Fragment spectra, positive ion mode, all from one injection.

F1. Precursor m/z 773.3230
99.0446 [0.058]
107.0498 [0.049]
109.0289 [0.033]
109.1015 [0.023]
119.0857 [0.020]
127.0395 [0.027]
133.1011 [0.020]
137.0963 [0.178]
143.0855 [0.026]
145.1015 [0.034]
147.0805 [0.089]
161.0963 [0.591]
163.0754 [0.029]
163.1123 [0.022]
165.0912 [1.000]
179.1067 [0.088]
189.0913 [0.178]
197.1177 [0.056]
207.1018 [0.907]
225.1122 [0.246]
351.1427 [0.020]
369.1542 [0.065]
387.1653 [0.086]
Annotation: Best ion formula, uncertain: C36H53O18+. RT 323 s.
Fragment ions: 387.1653: C18H27O9+; 369.1542: C18H25O8+; 225.1122: C12H17O4+; 207.1018: C12H15O3+; 197.1177: C11H17O3+; 189.0913: C12H13O2+; 179.1067: C11H15O2+; 165.0912: C10H13O2+; 161.0963: C11H13O+; 147.0805: C10H11O+; 137.0963: C9H13O+; 107.0498: C7H7O+; 99.0446: C5H7O2+

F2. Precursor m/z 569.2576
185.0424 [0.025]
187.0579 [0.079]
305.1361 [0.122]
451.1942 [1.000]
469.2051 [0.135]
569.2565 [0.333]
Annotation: Best ion formula, uncertain: C26H42NaO12+. A better scan would help confirm this. RT 324 s.
Fragment ions: 569.2565: C26H42NaO12+ precursor; 469.2051: C21H34NaO10+; 451.1942: C21H32NaO9+; 305.1361: C15H22NaO5+; 187.0579: C6H12NaO5+

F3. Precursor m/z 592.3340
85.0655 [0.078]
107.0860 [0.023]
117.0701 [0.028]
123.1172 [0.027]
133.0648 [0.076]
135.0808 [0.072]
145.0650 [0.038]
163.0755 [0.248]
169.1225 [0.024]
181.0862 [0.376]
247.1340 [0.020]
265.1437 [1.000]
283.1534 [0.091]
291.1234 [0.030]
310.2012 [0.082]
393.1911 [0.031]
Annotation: Low-mass fragments fit 135.0808 C9H11O+, 85.0655 C5H9O+. Ranked ion formulas (unconfirmed): C28H50NO12+ 0.45. RT 324 s.

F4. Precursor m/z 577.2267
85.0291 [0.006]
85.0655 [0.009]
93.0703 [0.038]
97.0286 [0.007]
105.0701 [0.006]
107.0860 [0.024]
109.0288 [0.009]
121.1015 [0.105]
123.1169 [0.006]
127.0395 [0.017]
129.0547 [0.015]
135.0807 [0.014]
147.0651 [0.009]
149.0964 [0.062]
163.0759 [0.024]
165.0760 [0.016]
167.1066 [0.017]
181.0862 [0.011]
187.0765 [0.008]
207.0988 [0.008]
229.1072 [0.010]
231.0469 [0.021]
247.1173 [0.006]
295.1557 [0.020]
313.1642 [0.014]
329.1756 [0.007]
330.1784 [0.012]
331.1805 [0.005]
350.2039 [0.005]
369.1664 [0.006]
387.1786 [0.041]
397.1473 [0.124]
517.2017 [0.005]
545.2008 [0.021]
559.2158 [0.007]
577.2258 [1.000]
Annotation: Best ion formula, uncertain: C27H38NaO12+. This ion alone may not settle the call. RT 326 s.
Fragment ions: 577.2258: C27H38NaO12+ precursor; 559.2158: C27H36NaO11+; 545.2008: C26H34NaO11+; 397.1473: C17H26NaO9+; 387.1786: C20H28NaO6+; 369.1664: C20H26NaO5+; 329.1756: C20H25O4+; 295.1557: C16H23O5+; 247.1173: C11H19O6+; 231.0469: C7H12NaO7+; 229.1072: C11H17O5+; 207.0988: C10H16NaO3+; 187.0765: C12H11O2+; 181.0862: C10H13O3+; 167.1066: C10H15O2+; 165.0760: C6H13O5+; 163.0759: C10H11O2+; 149.0964: C10H13O+; 147.0651: C6H11O4+; 135.0807: C9H11O+; 129.0547: C6H9O3+; 127.0395: C6H7O3+; 123.1169: C9H15+; 121.1015: C9H13+; 109.0288: C6H5O2+; 107.0860: C8H11+; 105.0701: C8H9+; 97.0286: C5H5O2+; 93.0703: C7H9+; 85.0655: C5H9O+; 85.0291: C4H5O2+

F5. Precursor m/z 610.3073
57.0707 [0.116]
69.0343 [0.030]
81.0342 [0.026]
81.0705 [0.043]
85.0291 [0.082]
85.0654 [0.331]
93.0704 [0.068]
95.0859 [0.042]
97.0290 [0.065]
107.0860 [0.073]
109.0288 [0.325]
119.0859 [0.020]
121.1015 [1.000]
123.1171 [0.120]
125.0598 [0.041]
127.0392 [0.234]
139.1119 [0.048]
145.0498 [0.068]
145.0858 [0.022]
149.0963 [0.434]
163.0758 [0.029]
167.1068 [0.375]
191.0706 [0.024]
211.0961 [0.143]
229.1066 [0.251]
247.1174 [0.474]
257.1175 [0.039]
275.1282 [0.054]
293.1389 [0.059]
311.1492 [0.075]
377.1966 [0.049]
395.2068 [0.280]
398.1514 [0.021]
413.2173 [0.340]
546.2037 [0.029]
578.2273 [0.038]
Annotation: Best ion formula, uncertain: C27H48NO14+. RT 326 s.
Fragment ions: 413.2173: C21H33O8+; 311.1492: C16H23O6+; 293.1389: C16H21O5+; 275.1282: C16H19O4+; 247.1174: C11H19O6+; 229.1066: C11H17O5+; 211.0961: C11H15O4+; 167.1068: C10H15O2+; 149.0963: C10H13O+; 145.0498: C6H9O4+; 139.1119: C9H15O+; 127.0392: C6H7O3+; 125.0598: C7H9O2+; 123.1171: C9H15+; 121.1015: C9H13+; 109.0288: C6H5O2+; 107.0860: C8H11+; 97.0290: C5H5O2+; 95.0859: C7H11+; 93.0704: C7H9+; 85.0654: C5H9O+; 85.0291: C4H5O2+; 81.0705: C6H9+; 57.0707: C4H9+

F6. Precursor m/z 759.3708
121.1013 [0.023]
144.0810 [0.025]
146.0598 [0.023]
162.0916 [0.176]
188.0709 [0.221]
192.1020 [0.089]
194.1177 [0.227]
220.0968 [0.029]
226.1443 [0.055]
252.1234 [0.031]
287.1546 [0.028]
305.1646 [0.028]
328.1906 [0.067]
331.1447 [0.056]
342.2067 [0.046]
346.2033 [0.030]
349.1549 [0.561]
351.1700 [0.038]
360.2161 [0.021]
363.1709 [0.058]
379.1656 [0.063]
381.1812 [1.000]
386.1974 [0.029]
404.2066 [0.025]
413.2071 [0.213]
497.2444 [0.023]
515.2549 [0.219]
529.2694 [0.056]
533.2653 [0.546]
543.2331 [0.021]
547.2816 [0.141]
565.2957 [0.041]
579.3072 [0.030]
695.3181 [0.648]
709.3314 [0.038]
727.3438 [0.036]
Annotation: Ranked ion formulas (unconfirmed): C39H55N2O13+ 0.08. RT 328 s.

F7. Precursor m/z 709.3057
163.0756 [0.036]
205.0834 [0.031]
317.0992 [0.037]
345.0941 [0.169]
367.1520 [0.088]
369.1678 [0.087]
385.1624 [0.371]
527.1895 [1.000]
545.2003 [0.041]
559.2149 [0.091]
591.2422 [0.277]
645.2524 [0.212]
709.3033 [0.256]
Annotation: Best ion formula, uncertain: C35H49O15+. A better scan would help confirm this. RT 333 s.

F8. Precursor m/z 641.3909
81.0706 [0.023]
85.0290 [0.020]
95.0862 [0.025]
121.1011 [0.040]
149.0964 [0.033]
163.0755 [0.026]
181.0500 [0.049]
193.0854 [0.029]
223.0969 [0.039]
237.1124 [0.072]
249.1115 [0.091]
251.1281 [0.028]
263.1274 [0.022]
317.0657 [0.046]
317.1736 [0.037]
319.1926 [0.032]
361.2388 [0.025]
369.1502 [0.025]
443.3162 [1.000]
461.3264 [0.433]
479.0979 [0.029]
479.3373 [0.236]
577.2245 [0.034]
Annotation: Mass differences fit C6H10O5 to 479.3373, C6H12O6 to 461.3264. Ranked ion formulas (unconfirmed): C34H57O11+ 0.61. If right, neutral C34H56O11, [M+H]+. If C34H57O11+: fragments: 479.3373 C28H47O6+, 461.3264 C28H45O5+, 443.3162 C28H43O4+, 317.0657 C16H13O7+, 249.1115 C14H17O4+, 237.1124 C13H17O4+, 181.0500 C9H9O4+. RT 333 s.

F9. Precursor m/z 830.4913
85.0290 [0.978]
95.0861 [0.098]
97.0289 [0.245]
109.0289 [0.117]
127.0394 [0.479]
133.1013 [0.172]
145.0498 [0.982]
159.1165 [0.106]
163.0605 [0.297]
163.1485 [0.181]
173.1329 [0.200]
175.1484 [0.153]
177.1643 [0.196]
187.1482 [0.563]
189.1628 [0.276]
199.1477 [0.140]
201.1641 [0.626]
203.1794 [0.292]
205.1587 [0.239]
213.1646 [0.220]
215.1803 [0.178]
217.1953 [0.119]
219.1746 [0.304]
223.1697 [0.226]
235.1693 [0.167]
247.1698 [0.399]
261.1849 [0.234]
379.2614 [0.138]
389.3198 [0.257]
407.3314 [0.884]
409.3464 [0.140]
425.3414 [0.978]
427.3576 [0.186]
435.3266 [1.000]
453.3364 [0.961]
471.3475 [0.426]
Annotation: [M+NH4]+ of C42H68O15; a weak lead is CC1(C)CCC2(C(=O)OC3OC(CO)C(O)C(O)C3OC3OC(CO)C(O)C(O)C3O)CCC3(C)C(=CCC4C5(C)CC(O)C(O)C(C)(C)C5CCC43C)C2C1O or something close to it. Class: Prenol lipids. RT 336 s.
Fragment ions: 471.3475: C30H47O4+; 453.3364: C30H45O3+; 435.3266: C30H43O2+; 427.3576: C29H47O2+; 425.3414: C29H45O2+; 409.3464: C29H45O+; 407.3314: C29H43O+; 389.3198: C29H41+; 261.1849: C17H25O2+; 247.1698: C16H23O2+; 235.1693: C15H23O2+; 223.1697: C14H23O2+; 219.1746: C15H23O+; 217.1953: C16H25+; 215.1803: C16H23+; 213.1646: C16H21+; 205.1587: C14H21O+; 203.1794: C15H23+; 201.1641: C15H21+; 199.1477: C15H19+; 187.1482: C14H19+; 177.1643: C13H21+; 175.1484: C13H19+; 173.1329: C13H17+; 163.1485: C12H19+; 163.0605: C6H11O5+; 159.1165: C12H15+; 145.0498: C6H9O4+; 133.1013: C10H13+; 127.0394: C6H7O3+; 109.0289: C6H5O2+; 97.0289: C5H5O2+; 95.0861: C7H11+; 85.0290: C4H5O2+
Structure candidates for C42H68O15 [M+NH4]+, most likely first: CC1(C)CCC2(C(=O)OC3OC(CO)C(O)C(O)C3OC3OC(CO)C(O)C(O)C3O)CCC3(C)C(=CCC4C5(C)CC(O)C(O)C(C)(C)C5CCC43C)C2C1O (0.33); CC1(C)CCC2(C(=O)OC3OC(COC4OC(CO)C(O)C(O)C4O)C(O)C(O)C3O)CCC3(C)C(=CCC4C5(C)CC(O)C(O)C(C)(C)C5CCC43C)C2C1O (0.03); none of these (0.64)

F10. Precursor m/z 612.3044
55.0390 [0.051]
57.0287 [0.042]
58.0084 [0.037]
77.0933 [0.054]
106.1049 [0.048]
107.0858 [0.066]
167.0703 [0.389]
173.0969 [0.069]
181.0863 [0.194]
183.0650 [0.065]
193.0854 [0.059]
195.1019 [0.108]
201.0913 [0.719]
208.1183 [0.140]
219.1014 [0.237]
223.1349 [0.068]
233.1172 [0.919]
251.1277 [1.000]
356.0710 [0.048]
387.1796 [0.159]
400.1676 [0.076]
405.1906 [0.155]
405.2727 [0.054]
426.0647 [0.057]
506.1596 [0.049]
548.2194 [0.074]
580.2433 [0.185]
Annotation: Best ion formula, uncertain: C30H46NO12+. A better scan would help confirm this. RT 338 s.
Fragment ions: 405.1906: C22H29O7+; 387.1796: C22H27O6+; 251.1277: C14H19O4+; 233.1172: C14H17O3+; 219.1014: C13H15O3+; 208.1183: C8H18NO5+; 201.0913: C13H13O2+; 195.1019: C11H15O3+; 193.0854: C11H13O3+; 183.0650: C9H11O4+; 181.0863: C10H13O3+; 173.0969: C12H13O+; 167.0703: C9H11O3+; 107.0858: C8H11+
Structure candidates for C30H42O12 [M+NH4]+, most likely first: CCCCOC(c1ccc(O)c(OC)c1)C1COC(c2ccc(O)c(OC)c2)C1COC1OC(CO)C(O)C(O)C1O (0.22); CCCCOC(c1ccc(O)c(OC)c1)C1COC(c2ccc(OC3OC(CO)C(O)C(O)C3O)c(OC)c2)C1CO (in silico) (0.03); none of these (0.75)

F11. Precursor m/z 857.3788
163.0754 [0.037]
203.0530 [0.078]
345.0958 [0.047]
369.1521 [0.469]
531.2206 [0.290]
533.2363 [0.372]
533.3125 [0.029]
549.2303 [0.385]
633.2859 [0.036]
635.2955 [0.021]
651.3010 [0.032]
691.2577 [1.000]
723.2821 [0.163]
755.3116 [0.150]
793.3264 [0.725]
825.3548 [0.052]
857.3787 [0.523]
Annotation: Best ion formula, uncertain: C39H62NaO19+. This ion alone may not settle the call. RT 339 s.
Fragment ions: 857.3787: C39H62NaO19+ precursor; 825.3548: C38H58NaO18+; 723.2821: C33H48NaO16+; 549.2303: C26H38NaO11+; 533.2363: C26H38NaO10+; 531.2206: C26H36NaO10+; 369.1521: C16H26NaO8+; 203.0530: C6H12NaO6+

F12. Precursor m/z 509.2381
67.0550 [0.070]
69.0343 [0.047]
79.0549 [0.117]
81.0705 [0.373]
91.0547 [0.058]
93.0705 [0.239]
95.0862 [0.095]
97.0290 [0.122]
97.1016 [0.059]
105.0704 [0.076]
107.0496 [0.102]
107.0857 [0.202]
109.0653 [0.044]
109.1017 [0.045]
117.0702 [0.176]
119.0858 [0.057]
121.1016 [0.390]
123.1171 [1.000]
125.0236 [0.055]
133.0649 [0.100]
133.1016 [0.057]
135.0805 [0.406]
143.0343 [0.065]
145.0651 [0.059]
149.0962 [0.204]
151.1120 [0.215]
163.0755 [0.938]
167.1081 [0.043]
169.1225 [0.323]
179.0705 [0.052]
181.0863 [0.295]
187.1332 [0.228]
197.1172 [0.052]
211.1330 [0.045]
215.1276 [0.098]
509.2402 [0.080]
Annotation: C26H37O10+; most likely C26H36O10 as [M+H]+. No structure assigned. RT 339 s.
Fragment ions: 509.2402: C26H37O10+ precursor; 215.1276: C11H19O4+; 211.1330: C12H19O3+; 197.1172: C11H17O3+; 187.1332: C10H19O3+; 181.0863: C10H13O3+; 179.0705: C10H11O3+; 169.1225: C10H17O2+; 163.0755: C10H11O2+; 151.1120: C10H15O+; 149.0962: C10H13O+; 145.0651: C10H9O+; 143.0343: C6H7O4+; 135.0805: C9H11O+; 133.1016: C10H13+; 133.0649: C9H9O+; 125.0236: C6H5O3+; 123.1171: C9H15+; 121.1016: C9H13+; 119.0858: C9H11+; 117.0702: C9H9+; 109.1017: C8H13+; 109.0653: C7H9O+; 107.0857: C8H11+; 107.0496: C7H7O+; 105.0704: C8H9+; 97.1016: C7H13+; 97.0290: C5H5O2+; 95.0862: C7H11+; 93.0705: C7H9+; 91.0547: C7H7+; 81.0705: C6H9+; 79.0549: C6H7+; 69.0343: C4H5O+; 67.0550: C5H7+

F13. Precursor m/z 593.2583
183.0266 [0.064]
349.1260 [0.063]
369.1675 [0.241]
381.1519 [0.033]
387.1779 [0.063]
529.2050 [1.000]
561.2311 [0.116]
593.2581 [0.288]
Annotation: Best ion formula, uncertain: C28H42NaO12+. A better scan would help confirm this. RT 341 s.
Fragment ions: 593.2581: C28H42NaO12+ precursor; 561.2311: C27H38NaO11+; 387.1779: C20H28NaO6+; 369.1675: C20H26NaO5+; 349.1260: C16H22NaO7+; 183.0266: C6H8NaO5+

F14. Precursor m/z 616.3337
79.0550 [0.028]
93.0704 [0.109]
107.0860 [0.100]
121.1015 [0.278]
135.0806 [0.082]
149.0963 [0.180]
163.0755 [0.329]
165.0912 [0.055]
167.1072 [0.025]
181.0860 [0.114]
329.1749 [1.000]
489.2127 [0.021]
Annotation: Ranked ion formulas (unconfirmed): C30H50NO12+ 0.68. If right, neutral C30H46O12, [M+NH4]+. If C30H50NO12+: main product ions: 329.1749 C20H25O4+, 181.0860 C10H13O3+, 165.0912 C10H13O2+, 163.0755 C10H11O2+, 149.0963 C10H13O+, 135.0806 C9H11O+, 121.1015 C9H13+, 107.0860 C8H11+, 93.0704 C7H9+. RT 343 s.

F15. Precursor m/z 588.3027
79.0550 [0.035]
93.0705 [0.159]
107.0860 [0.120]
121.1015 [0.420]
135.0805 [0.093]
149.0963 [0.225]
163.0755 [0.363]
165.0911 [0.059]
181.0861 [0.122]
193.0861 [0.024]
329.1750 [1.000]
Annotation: Low-mass fragments fit 121.1015 C9H13+, 107.0860 C8H11+, 93.0705 C7H9+. RT 343 s.

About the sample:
Source: Penstemon hirsutus
MS platform: Orbitrap Fusion
Study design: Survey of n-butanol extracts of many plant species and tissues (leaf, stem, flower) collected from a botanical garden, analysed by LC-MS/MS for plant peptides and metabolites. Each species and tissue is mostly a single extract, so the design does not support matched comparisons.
Material: flower
Setting: botanical garden, adult live plants
Study: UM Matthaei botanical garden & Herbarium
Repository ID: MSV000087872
